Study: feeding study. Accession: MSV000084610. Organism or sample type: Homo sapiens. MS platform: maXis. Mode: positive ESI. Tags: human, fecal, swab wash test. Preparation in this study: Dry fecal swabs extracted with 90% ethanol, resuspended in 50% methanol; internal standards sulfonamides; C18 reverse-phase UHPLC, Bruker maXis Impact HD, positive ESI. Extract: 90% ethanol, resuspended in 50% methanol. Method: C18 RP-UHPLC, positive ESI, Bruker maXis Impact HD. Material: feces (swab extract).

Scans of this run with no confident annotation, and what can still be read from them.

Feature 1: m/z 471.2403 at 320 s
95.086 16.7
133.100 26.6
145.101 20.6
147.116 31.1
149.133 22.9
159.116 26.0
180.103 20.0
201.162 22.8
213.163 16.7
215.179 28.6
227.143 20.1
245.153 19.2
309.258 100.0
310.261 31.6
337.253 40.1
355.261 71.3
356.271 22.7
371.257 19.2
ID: C24H39O7S+; most likely C24H38O7S as [M+H]+. No structure assigned. Likely class: Steroids and steroid derivatives. Confidence 0.81.
Possible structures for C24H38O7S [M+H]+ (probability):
  CC(CCC(=O)O)C1CCC2C3CCC4CC(OS(=O)(=O)O)CCC4(C)C3CC(=O)C12C (in silico) (0.13)
  other (0.87)

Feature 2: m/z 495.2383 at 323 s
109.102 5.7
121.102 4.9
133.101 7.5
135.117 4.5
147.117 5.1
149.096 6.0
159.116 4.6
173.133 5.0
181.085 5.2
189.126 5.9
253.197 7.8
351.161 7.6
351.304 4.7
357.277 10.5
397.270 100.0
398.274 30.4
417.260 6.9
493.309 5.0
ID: Tentative composition C24H40NaO7S+. Confidence 0.81.

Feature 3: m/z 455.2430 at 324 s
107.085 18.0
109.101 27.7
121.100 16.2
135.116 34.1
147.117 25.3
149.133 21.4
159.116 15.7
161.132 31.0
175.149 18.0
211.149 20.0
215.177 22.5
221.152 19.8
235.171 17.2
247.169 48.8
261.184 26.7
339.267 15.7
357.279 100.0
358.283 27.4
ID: Likely CC(CCC(=O)O)C1CCC2C3CCC4CC(OS(=O)(=O)O)CCC4(C)C3CC(O)C12C or a close isomer (C24H40O7S, [M+H-H2O]+). Likely class: Steroids and steroid derivatives. Confidence 0.79.
Possible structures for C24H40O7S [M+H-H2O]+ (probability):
  CC(CCC(=O)O)C1CCC2C3CCC4CC(OS(=O)(=O)O)CCC4(C)C3CC(O)C12C (0.18)
  deoxycholic acid sulfate, CC(CCC(=O)OS(=O)(=O)O)C1CCC2C3C(O)CC4CCCCC4(C)C3CC(O)C12C (0.03)
  other (0.79)

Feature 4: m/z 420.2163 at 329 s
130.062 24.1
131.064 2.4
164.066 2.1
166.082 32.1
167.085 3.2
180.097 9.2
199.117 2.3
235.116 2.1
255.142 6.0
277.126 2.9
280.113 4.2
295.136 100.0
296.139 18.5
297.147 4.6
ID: Formula candidates: C18H34N3O6S+ (97% of fragment height).

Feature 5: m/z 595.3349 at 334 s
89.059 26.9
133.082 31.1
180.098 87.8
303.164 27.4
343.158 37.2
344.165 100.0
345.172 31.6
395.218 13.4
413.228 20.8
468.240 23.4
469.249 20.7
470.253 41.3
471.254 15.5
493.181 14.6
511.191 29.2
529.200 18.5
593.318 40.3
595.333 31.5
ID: Small ions: 89.059 C4H9O2+.

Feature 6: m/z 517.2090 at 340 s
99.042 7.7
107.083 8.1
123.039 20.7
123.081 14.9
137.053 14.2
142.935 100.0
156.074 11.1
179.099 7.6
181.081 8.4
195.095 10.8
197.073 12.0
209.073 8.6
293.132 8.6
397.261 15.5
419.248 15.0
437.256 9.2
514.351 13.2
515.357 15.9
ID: Unassigned.

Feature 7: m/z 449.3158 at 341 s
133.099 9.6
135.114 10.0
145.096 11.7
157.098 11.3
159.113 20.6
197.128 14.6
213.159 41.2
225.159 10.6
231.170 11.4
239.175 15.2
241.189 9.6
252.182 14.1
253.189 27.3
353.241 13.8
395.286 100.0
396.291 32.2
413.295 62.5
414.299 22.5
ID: Neutral losses: 2 H2O to 413.295, 3 H2O to 395.286. Small ions: 145.096 C6H13N2O2+.

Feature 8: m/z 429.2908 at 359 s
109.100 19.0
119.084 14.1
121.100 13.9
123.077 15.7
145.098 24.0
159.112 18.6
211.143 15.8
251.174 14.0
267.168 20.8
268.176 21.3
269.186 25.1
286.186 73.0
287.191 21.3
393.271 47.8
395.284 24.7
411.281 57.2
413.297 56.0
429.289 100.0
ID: Neutral losses: H2O to 411.281, 2 H2O to 393.271.
